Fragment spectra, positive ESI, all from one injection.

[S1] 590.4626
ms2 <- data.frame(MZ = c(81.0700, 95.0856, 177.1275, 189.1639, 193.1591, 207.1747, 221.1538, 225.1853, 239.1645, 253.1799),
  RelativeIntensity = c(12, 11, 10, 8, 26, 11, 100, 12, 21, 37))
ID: Formula candidates: C32H64NO8+ 0.90. If right, neutral C32H60O8, [M+NH4]+. Under C32H64NO8+: assigned ions: 253.1799 C15H25O3+, 239.1645 C14H23O3+, 225.1853 C14H25O2+, 221.1538 C14H21O2+, 207.1747 C14H23O+, 193.1591 C13H21O+, 189.1639 C14H21+, 177.1275 C12H17O+, 95.0856 C7H11+, 81.0700 C6H9+. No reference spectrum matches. Elutes at 11.2 min.

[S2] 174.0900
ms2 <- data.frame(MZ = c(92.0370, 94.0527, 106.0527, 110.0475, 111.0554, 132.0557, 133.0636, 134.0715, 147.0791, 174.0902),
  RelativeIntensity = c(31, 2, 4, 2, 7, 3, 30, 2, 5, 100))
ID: Losses from the precursor: HCN to 147.0791. By mass alone: 134.0715 C7H8N3+, 132.0557 C7H6N3+. No formula scored well. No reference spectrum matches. Elutes at 11.2 min.

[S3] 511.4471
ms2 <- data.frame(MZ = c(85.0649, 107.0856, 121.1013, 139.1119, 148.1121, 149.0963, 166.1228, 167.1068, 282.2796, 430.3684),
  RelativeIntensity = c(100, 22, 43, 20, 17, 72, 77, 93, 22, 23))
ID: Ion formula probably C30H59N2O4+. Elutes at 11.3 min.
Assigned peaks: 430.3684 C28H48NO2+ (loss of C2H11NO2) | 282.2796 C18H36NO+ | 167.1068 C10H15O2+ | 166.1228 C10H16NO+ | 149.0963 C10H13O+ | 148.1121 C10H14N+ | 139.1119 C9H15O+ | 107.0856 C8H11+ | 85.0649 C5H9O+

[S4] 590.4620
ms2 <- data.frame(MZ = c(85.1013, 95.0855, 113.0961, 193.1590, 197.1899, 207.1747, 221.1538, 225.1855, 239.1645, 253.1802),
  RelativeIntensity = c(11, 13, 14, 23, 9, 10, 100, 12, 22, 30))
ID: Ion formula probably C30H65NNaO8+. This ion alone may not settle the call. Elutes at 11.3 min.
Assigned peaks: 253.1802 C15H25O3+ | 239.1645 C14H23O3+ | 225.1855 C14H25O2+ | 221.1538 C14H21O2+ | 207.1747 C14H23O+ | 197.1899 C13H25O+ | 193.1590 C13H21O+ | 113.0961 C7H13O+ | 95.0855 C7H11+ | 85.1013 C6H13+

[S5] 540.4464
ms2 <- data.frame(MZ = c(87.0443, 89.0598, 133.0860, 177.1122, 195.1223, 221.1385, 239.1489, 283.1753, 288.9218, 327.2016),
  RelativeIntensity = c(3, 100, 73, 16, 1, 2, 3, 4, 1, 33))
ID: Tentatively CCCCCCCCCCCCCCOCCOCCOCCOCCOCCOCCOCCO or a related isomer (C28H58O8, [M+NH4]+). Elutes at 11.3 min.
Assigned peaks: 327.2016 C14H31O8+
Candidates for C28H58O8 [M+NH4]+, with the chance of each: CCCCCCCCCCCCCCOCCOCCOCCOCCOCCOCCOCCO, p=0.61 | other, p=0.39

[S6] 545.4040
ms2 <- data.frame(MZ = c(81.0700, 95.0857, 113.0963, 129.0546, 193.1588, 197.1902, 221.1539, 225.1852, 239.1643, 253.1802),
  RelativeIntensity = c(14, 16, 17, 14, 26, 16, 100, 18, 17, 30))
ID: Tentatively CCCCCCCCCCCCCCOCCOCCOCCOCCOCCOCCOCCO or a related isomer (C28H58O8, [M+Na]+). Likely class: Organooxygen compounds. This ion alone may not settle the call. Elutes at 11.3 min.
Assigned peaks: 253.1802 C15H25O3+ | 239.1643 C14H23O3+ | 225.1852 C14H25O2+ | 221.1539 C14H21O2+ | 197.1902 C13H25O+ | 193.1588 C13H21O+ | 129.0546 C6H9O3+ | 113.0963 C7H13O+ | 95.0857 C7H11+ | 81.0700 C6H9+

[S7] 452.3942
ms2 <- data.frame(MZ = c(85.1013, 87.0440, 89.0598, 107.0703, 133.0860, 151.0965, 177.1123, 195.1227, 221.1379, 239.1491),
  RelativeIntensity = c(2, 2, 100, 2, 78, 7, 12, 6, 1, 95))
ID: [M+NH4]+ of C24H50O6; probably CCCCCCCCCCCCCCOCCOCCOCCOCCOCCO or a near isomer. Likely class: Organooxygen compounds. Elutes at 11.3 min.
Assigned peaks: 239.1491 C10H23O6+ | 195.1227 C8H19O5+ | 151.0965 C6H15O4+
Candidates for C24H50O6 [M+NH4]+, with the chance of each: CCCCCCCCCCCCCCOCCOCCOCCOCCOCCO, p=0.75 | other, p=0.25

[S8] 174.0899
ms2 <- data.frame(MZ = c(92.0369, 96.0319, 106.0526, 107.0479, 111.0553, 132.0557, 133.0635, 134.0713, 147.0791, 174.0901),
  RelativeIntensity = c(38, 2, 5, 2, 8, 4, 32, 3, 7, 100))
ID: Losses from the precursor: HCN to 147.0791. By mass alone: 134.0713 C7H8N3+, 132.0557 C7H6N3+. No formula scored well. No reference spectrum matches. Elutes at 11.4 min.

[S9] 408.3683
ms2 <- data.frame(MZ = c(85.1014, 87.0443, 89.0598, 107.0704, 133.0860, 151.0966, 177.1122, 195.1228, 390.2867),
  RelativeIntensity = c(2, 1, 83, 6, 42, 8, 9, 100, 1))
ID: Tentatively 2-[2-[2-(2-tetradecoxyethoxy)ethoxy]ethoxy]ethanol, CCCCCCCCCCCCCCOCCOCCOCCOCCO or a related isomer (C22H46O5, [M+NH4]+). Likely class: Organooxygen compounds. Elutes at 11.4 min.
Assigned peaks: 195.1228 C8H19O5+ | 151.0966 C6H15O4+ | 107.0704 C4H11O3+
Candidates for C22H46O5 [M+NH4]+, with the chance of each: 2-[2-[2-(2-tetradecoxyethoxy)ethoxy]ethoxy]ethanol, CCCCCCCCCCCCCCOCCOCCOCCOCCO, p=0.65 | other, p=0.35

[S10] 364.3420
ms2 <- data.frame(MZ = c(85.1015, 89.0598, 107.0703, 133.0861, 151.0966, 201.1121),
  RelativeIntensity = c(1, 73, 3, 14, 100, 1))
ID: Tentatively 2-[2-(2-tetradecoxyethoxy)ethoxy]ethanol, CCCCCCCCCCCCCCOCCOCCOCCO or a related isomer (C20H42O4, [M+NH4]+). Elutes at 11.4 min.
Assigned peaks: 151.0966 C6H15O4+
Candidates for C20H42O4 [M+NH4]+, with the chance of each: 2-[2-(2-tetradecoxyethoxy)ethoxy]ethanol, CCCCCCCCCCCCCCOCCOCCOCCO, p=0.60 | other, p=0.40

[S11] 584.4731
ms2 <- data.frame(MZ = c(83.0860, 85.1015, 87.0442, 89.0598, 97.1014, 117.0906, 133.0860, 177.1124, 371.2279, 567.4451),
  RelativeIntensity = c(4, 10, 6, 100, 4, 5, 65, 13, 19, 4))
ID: Tentatively CCCCCCCCCCCCCCOCCOCCOCCOCCOCCOCCOCCOCCO or a related isomer (C30H62O9, [M+NH4]+). Likely class: Organooxygen compounds. Elutes at 11.4 min.
Assigned peaks: 371.2279 C16H35O9+ | 177.1124 C8H17O4+ | 133.0860 C6H13O3+ | 117.0906 C6H13O2+ | 97.1014 C7H13+ | 89.0598 C4H9O2+ | 87.0442 C4H7O2+ | 85.1015 C6H13+ | 83.0860 C6H11+
Candidates for C30H62O9 [M+NH4]+, with the chance of each: CCCCCCCCCCCCCCOCCOCCOCCOCCOCCOCCOCCOCCO, p=0.59 | other, p=0.41

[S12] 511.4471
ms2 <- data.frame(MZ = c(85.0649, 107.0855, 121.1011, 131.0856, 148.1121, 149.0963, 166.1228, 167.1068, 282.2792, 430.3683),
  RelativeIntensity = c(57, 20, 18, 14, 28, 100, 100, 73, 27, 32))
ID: Ion formula probably C30H59N2O4+. Elutes at 11.5 min.
Assigned peaks: 430.3683 C28H48NO2+ (loss of C2H11NO2) | 282.2792 C18H36NO+ | 167.1068 C10H15O2+ | 166.1228 C10H16NO+ | 149.0963 C10H13O+ | 148.1121 C10H14N+ | 131.0856 C10H11+ | 107.0855 C8H11+ | 85.0649 C5H9O+

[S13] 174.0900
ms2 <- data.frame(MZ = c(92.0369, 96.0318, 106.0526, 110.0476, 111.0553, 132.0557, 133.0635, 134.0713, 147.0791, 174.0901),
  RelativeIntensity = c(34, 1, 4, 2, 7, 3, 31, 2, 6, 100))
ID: Losses from the precursor: HCN to 147.0791. By mass alone: 134.0713 C7H8N3+, 132.0557 C7H6N3+. No formula scored well. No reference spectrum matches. Elutes at 11.5 min.

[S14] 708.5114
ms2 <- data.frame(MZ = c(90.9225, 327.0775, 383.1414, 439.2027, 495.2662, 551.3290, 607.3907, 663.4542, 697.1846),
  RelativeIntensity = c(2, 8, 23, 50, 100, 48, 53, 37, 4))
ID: Reads as siloxane background ion. A better scan would help confirm this. Elutes at 11.6 min.

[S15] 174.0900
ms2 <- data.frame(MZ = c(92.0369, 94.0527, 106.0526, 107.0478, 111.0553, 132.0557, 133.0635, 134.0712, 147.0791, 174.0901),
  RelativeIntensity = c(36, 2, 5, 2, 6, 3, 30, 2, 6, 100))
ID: Losses from the precursor: HCN to 147.0791. By mass alone: 134.0712 C7H8N3+, 132.0557 C7H6N3+. No formula scored well. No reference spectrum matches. Elutes at 11.7 min.

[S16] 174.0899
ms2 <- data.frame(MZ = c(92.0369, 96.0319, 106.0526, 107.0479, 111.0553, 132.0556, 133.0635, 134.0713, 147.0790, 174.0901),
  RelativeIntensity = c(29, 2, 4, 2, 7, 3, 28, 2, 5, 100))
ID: Losses from the precursor: HCN to 147.0790. By mass alone: 134.0713 C7H8N3+, 132.0556 C7H6N3+. No formula scored well. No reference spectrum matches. Elutes at 11.8 min.

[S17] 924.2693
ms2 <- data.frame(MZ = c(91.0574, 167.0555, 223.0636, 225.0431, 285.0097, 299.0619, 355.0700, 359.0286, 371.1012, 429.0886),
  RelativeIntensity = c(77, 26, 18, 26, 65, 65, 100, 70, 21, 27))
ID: Reads as siloxane background ion. Elutes at 11.9 min.

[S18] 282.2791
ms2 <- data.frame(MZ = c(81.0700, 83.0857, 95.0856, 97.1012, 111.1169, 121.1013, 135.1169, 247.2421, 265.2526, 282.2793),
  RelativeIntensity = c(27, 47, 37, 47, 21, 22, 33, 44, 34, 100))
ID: Tentatively the lipid FA 18:1 amide (C18H35NO, [M+H]+). Elutes at 11.9 min.
Assigned peaks: 282.2793 C18H36NO+ precursor | 265.2526 C18H33O+ (loss of NH3) | 247.2421 C18H31+ (loss of H2O + NH3) | 135.1169 C10H15+ | 111.1169 C8H15+ | 97.1012 C7H13+ | 95.0856 C7H11+ | 83.0857 C6H11+ | 81.0700 C6H9+

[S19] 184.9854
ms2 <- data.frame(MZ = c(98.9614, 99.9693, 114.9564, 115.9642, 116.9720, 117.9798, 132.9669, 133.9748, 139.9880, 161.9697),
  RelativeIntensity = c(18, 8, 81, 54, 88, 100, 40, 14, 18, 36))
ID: Reads as inorganic or metal-containing ion. Elutes at 11.9 min.

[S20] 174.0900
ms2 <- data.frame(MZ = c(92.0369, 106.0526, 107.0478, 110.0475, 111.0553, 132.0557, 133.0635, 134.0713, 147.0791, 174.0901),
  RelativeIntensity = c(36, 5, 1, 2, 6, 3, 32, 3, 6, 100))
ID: Losses from the precursor: HCN to 147.0791. By mass alone: 134.0713 C7H8N3+, 132.0557 C7H6N3+. No formula scored well. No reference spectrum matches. Elutes at 11.9 min.

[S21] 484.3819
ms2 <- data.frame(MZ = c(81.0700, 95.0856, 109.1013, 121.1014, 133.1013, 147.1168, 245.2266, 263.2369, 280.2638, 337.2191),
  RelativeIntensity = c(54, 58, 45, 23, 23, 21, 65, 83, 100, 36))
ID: Formula candidates: C28H54NO3S+ 0.52. If right, neutral C28H53NO3S, [M+H]+. Under C28H54NO3S+: peaks explained: 280.2638 C18H34NO+, 263.2369 C18H31O+, 245.2266 C18H29+, 147.1168 C11H15+, 133.1013 C10H13+, 109.1013 C8H13+, 95.0856 C7H11+, 81.0700 C6H9+. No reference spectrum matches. Elutes at 12.0 min.

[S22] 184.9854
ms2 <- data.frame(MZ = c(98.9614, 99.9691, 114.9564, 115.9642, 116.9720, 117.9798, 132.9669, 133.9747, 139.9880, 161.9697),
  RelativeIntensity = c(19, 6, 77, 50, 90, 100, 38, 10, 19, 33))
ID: Reads as inorganic or metal-containing ion. Elutes at 12.0 min.

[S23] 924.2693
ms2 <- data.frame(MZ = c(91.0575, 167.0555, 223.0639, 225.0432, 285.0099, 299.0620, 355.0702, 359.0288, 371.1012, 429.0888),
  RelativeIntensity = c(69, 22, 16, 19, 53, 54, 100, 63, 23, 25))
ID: Reads as siloxane background ion. Elutes at 12.0 min.

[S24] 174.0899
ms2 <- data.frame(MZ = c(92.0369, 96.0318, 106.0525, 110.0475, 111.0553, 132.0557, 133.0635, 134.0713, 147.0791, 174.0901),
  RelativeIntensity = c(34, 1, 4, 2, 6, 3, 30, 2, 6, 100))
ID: Losses from the precursor: HCN to 147.0791. By mass alone: 134.0713 C7H8N3+, 132.0557 C7H6N3+. No formula scored well. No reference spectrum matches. Elutes at 12.0 min.

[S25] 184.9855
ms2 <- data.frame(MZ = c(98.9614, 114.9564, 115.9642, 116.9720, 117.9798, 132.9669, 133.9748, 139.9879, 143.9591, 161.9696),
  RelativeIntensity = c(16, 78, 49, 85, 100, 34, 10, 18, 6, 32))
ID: Reads as inorganic or metal-containing ion. Elutes at 12.1 min.

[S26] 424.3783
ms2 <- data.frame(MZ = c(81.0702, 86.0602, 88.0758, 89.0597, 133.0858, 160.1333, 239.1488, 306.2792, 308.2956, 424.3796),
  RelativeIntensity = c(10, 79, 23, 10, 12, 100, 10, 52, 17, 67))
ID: Ion C26H50NO3+, likely [M+H]+ of C26H49NO3; structure open. Elutes at 12.1 min.
Assigned peaks: 424.3796 C26H50NO3+ precursor | 308.2956 C20H38NO+ | 306.2792 C20H36NO+ | 160.1333 C8H18NO2+ | 88.0758 C4H10NO+ | 86.0602 C4H8NO+ | 81.0702 C6H9+

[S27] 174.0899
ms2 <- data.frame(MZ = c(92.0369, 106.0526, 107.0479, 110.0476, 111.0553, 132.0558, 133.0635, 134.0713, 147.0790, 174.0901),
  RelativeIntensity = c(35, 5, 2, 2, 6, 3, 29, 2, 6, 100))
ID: Losses from the precursor: HCN to 147.0790. By mass alone: 134.0713 C7H8N3+, 132.0558 C7H6N3+. No formula scored well. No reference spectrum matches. Elutes at 12.1 min.

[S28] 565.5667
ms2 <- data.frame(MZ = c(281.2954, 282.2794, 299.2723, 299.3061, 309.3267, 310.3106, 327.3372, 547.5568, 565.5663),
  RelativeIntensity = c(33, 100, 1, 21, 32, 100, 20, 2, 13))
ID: [M+H]+ of C36H72N2O2; probably N-[2-(hexadecanoylamino)ethyl]octadecanamide, CCCCCCCCCCCCCCCCCC(=O)NCCNC(=O)CCCCCCCCCCCCCCC or a near isomer. Likely class: Fatty Acyls. Elutes at 12.2 min.
Assigned peaks: 565.5663 C36H73N2O2+ precursor | 327.3372 C20H43N2O+ | 310.3106 C20H40NO+ | 309.3267 C20H41N2+ | 299.3061 C18H39N2O+ | 282.2794 C18H36NO+ | 281.2954 C18H37N2+
Candidates for C36H72N2O2 [M+H]+, with the chance of each: N-[2-(hexadecanoylamino)ethyl]octadecanamide, CCCCCCCCCCCCCCCCCC(=O)NCCNC(=O)CCCCCCCCCCCCCCC, p=0.73 | other, p=0.27

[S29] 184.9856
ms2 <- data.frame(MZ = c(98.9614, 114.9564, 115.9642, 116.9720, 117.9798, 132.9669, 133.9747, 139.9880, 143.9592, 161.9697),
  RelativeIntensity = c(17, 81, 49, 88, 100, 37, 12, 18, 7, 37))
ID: Reads as inorganic or metal-containing ion. Elutes at 12.2 min.

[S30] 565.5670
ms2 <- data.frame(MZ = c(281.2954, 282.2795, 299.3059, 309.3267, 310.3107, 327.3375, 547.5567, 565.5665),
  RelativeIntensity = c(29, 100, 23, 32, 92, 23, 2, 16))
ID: [M+H]+ of C36H72N2O2; probably N-[2-(hexadecanoylamino)ethyl]octadecanamide, CCCCCCCCCCCCCCCCCC(=O)NCCNC(=O)CCCCCCCCCCCCCCC or a near isomer. Likely class: Fatty Acyls. Elutes at 12.2 min.
Assigned peaks: 565.5665 C36H73N2O2+ precursor | 327.3375 C20H43N2O+ | 310.3107 C20H40NO+ | 309.3267 C20H41N2+ | 299.3059 C18H39N2O+ | 282.2795 C18H36NO+ | 281.2954 C18H37N2+
Candidates for C36H72N2O2 [M+H]+, with the chance of each: N-[2-(hexadecanoylamino)ethyl]octadecanamide, CCCCCCCCCCCCCCCCCC(=O)NCCNC(=O)CCCCCCCCCCCCCCC, p=0.73 | other, p=0.27

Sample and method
Source given for the study: environmental samples
Acquired on: Q Exactive
Study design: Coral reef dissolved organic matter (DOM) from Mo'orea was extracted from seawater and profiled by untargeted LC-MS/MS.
Setting: coral reef, Mo'orea
Method: Q Exactive LC-MS/MS, PPL extract
Material: seawater DOM (PPL extract)
Study: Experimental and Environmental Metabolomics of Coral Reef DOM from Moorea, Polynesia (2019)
